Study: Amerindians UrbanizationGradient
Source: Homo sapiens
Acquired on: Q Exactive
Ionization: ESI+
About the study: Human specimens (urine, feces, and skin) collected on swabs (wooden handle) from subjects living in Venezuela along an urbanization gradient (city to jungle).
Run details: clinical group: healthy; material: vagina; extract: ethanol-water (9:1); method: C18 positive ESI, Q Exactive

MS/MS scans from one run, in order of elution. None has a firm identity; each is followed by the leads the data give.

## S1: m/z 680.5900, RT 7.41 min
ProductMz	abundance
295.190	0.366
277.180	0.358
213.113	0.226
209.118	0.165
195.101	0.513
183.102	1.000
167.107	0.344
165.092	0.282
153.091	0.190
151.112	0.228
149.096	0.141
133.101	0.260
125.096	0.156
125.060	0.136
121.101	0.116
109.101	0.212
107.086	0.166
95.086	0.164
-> Low-mass fragments fit 125.060 C7H9O2+, 109.101 C8H13+, 107.086 C8H11+, 95.086 C7H11+. Formula: undetermined. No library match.

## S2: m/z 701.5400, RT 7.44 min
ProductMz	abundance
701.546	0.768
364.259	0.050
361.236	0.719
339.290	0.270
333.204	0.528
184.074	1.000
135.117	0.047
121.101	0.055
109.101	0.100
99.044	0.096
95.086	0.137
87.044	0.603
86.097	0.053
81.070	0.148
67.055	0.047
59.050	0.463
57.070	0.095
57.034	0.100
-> Low-mass fragments fit 109.101 C8H13+, 95.086 C7H11+, 87.044 C4H7O2+, 86.097 C5H12N+, 81.070 C6H9+, 59.050 C3H7O+, 57.070 C4H9+, 57.034 C3H5O+. Formula: undetermined. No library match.

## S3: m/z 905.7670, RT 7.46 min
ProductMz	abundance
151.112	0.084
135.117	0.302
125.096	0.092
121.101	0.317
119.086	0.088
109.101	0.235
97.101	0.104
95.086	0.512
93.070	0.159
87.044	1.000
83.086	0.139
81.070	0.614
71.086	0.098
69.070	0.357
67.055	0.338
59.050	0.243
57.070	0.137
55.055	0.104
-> Low-mass fragments fit 151.112 C10H15O+, 135.117 C10H15+, 119.086 C9H11+, 109.101 C8H13+, 97.101 C7H13+, 95.086 C7H11+, 93.070 C7H9+, 87.044 C4H7O2+, 83.086 C6H11+, 81.070 C6H9+, 71.086 C5H11+, 69.070 C5H9+, 67.055 C5H7+, 59.050 C3H7O+, 57.070 C4H9+, 55.055 C4H7+. Formula: undetermined. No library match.

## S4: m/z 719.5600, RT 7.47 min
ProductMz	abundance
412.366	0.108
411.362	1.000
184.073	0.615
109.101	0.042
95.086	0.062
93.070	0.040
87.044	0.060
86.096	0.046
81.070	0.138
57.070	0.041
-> Low-mass fragments fit 95.086 C7H11+, 87.044 C4H7O2+, 81.070 C6H9+. Formula: undetermined. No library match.

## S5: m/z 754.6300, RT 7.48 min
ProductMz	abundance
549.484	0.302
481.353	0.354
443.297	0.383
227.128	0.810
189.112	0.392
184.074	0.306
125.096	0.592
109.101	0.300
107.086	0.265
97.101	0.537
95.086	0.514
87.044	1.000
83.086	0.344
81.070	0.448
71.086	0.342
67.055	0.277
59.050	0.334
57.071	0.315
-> Low-mass fragments fit 109.101 C8H13+, 107.086 C8H11+, 97.101 C7H13+, 95.086 C7H11+, 87.044 C4H7O2+, 83.086 C6H11+, 81.070 C6H9+, 71.086 C5H11+, 67.055 C5H7+, 59.050 C3H7O+, 57.071 C4H9+. Candidate ion formulas, none certain: C43H84N3O7+ 0.20. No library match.

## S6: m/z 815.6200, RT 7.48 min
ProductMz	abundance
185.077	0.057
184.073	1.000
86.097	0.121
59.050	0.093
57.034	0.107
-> Low-mass fragments fit 86.097 C5H12N+, 59.050 C3H7O+, 57.034 C3H5O+. Formula: undetermined. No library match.

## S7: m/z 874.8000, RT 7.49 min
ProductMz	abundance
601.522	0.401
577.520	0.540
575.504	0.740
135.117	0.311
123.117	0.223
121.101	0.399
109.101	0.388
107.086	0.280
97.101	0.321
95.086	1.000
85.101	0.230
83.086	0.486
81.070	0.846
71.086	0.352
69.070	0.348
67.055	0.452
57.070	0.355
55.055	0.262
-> Low-mass fragments fit 135.117 C10H15+, 123.117 C9H15+, 109.101 C8H13+, 107.086 C8H11+, 97.101 C7H13+, 95.086 C7H11+, 85.101 C6H13+, 83.086 C6H11+, 81.070 C6H9+, 71.086 C5H11+, 69.070 C5H9+, 67.055 C5H7+, 57.070 C4H9+, 55.055 C4H7+. Formula: undetermined. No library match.

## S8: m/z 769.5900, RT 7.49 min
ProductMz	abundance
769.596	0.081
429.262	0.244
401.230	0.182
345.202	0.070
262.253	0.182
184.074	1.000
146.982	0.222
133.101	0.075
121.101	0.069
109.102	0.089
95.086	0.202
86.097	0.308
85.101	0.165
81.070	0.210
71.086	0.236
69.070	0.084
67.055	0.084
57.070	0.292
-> A weak lead: PC O-36:4, C44H82NO7P, [M+H]+. The selected precursor is its M+1 isotope peak.

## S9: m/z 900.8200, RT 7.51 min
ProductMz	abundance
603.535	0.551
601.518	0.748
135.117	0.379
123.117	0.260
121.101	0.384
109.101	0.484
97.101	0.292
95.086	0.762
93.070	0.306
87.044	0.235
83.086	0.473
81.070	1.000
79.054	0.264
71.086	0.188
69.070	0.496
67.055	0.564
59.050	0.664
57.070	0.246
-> Low-mass fragments fit 135.117 C10H15+, 123.117 C9H15+, 109.101 C8H13+, 97.101 C7H13+, 95.086 C7H11+, 93.070 C7H9+, 87.044 C4H7O2+, 83.086 C6H11+, 81.070 C6H9+, 79.054 C6H7+, 71.086 C5H11+, 69.070 C5H9+, 67.055 C5H7+, 59.050 C3H7O+, 57.070 C4H9+. Formula: undetermined. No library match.

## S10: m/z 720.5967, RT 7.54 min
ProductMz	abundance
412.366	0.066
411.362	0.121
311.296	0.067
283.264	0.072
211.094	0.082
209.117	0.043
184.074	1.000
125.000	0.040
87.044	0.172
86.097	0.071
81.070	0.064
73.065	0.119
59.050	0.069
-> Low-mass fragments fit 87.044 C4H7O2+, 86.097 C5H12N+, 81.070 C6H9+, 73.065 C4H9O+, 59.050 C3H7O+. Formula: undetermined. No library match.

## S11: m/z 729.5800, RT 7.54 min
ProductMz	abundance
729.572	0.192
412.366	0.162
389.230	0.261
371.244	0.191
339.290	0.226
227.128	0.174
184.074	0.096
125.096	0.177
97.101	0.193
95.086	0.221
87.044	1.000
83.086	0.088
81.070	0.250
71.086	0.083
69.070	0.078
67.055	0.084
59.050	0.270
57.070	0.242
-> Low-mass fragments fit 97.101 C7H13+, 95.086 C7H11+, 87.044 C4H7O2+, 83.086 C6H11+, 81.070 C6H9+, 71.086 C5H11+, 69.070 C5H9+, 67.055 C5H7+, 59.050 C3H7O+, 57.070 C4H9+. Formula: undetermined. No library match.

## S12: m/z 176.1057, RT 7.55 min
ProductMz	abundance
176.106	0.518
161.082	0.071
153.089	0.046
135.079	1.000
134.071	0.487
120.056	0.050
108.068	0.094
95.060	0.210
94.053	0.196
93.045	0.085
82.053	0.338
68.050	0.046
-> Formula: undetermined. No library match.

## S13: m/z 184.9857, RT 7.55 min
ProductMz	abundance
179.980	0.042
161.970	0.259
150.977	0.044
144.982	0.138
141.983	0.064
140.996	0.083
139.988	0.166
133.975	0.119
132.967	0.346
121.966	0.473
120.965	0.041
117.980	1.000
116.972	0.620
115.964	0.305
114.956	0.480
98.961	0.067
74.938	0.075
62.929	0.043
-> Likely inorganic or metal-containing ion.

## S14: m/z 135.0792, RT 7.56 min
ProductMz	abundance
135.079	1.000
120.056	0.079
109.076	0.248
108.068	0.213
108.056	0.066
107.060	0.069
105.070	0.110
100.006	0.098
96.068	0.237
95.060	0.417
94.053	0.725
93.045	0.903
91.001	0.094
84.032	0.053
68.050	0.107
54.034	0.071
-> Losses from the precursor: HCN to 108.068, CH2O to 105.070. Low-mass fragments fit 108.056 C5H6N3+, 107.060 C6H7N2+, 105.070 C8H9+, 95.060 C5H7N2+, 93.045 C5H5N2+, 68.050 C4H6N+. Formula: undetermined. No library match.

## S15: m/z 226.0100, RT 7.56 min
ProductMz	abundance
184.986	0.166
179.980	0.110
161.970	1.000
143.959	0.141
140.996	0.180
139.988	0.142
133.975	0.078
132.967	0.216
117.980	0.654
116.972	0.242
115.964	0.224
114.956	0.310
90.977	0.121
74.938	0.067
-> Likely inorganic or metal-containing ion.
